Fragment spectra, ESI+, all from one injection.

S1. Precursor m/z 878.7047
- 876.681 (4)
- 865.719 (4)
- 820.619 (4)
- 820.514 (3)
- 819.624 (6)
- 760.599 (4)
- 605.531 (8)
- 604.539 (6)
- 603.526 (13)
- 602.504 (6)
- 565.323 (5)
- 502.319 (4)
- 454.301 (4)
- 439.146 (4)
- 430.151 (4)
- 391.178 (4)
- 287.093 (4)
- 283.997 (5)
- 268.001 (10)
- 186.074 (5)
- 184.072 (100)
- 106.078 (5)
Ion C52H97NO7P+, likely [M+H]+ of C52H96NO7P; structure open. Class: Glycerophospholipids. A better scan would help confirm this. Retention time: 8.8 min.

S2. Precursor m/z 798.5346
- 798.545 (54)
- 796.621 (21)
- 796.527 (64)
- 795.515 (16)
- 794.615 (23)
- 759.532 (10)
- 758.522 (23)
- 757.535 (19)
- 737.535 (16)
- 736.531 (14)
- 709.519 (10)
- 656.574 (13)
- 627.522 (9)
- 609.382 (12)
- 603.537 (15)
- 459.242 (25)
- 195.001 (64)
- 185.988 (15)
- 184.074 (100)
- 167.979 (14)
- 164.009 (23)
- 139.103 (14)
Tentative composition C45H78NNaO7P+. Another ion of the same compound would help confirm this. Retention time: 13.0 min.

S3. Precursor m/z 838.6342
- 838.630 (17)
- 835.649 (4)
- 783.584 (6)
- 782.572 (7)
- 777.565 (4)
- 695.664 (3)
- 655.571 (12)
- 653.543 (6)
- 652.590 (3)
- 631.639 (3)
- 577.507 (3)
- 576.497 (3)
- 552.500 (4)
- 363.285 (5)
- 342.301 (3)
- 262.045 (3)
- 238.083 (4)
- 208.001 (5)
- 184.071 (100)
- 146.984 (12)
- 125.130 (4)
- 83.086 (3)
Main product ions: 783.584 C45H84O8P+, 782.572 C44H81NO8P+, 146.984 C4H4O4P+. Tentatively the lipid PC 40:4 (C48H88NO8P, [M+H]+). Retention time: 9.3 min.

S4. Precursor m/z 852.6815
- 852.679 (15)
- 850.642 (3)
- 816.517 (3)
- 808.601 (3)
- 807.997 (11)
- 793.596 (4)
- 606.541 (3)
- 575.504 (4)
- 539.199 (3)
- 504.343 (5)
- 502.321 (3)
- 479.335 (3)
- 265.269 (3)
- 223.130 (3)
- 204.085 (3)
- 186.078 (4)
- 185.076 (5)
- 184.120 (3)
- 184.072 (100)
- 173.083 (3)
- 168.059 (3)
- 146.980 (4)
Assigned ions: 575.504 C37H67O4+, 504.343 C26H51NO6P+. Tentative composition C50H95NO7P+. Retention time: 8.3 min.

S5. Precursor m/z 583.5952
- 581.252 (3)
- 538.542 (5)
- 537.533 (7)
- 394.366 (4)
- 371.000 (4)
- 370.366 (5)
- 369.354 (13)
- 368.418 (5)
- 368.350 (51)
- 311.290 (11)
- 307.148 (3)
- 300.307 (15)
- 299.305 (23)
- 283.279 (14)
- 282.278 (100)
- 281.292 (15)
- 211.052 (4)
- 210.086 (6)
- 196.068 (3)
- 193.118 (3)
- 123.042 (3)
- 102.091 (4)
Tentative composition C36H76N3O2+. The selected precursor is its M+1 isotope peak. Retention time: 10.2 min.

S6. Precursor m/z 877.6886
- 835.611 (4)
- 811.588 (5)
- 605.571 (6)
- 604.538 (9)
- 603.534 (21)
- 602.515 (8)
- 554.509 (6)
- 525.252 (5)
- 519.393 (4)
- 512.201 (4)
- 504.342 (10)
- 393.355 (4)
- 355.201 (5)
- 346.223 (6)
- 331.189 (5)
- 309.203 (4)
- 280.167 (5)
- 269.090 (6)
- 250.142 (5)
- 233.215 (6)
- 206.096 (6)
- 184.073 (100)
Tentatively the lipid PC O-44:6 (C52H94NO7P, [M+H]+). The selected precursor is its M+1 isotope peak. Retention time: 8.3 min.

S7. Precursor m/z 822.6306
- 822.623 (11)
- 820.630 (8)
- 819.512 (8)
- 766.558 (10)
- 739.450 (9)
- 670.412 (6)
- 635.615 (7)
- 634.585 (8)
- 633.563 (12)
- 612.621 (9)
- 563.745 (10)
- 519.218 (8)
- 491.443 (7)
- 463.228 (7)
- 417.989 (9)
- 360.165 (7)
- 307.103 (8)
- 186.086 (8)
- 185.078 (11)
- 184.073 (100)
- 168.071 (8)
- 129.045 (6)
Tentatively the lipid PC O-40:5 (C48H88NO7P, [M+H]+). A better scan would help confirm this. Retention time: 7.5 min.

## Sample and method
Sample origin: Homo sapiens
Acquired on: maXis
Preparation in this study: Sputum extracted with ethyl acetate then methanol, diluted in methanol with ampicillin internal standard; Bruker maXis Impact II LC-MS/MS, Kinetex C18 UPLC column, 14 min water-acetonitrile gradient.
Extract: ethyl acetate and methanol
Method: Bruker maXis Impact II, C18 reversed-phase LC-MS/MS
Material: sputum
Clinical group: cystic fibrosis
Project: Longitudinal CF Sputum Samples
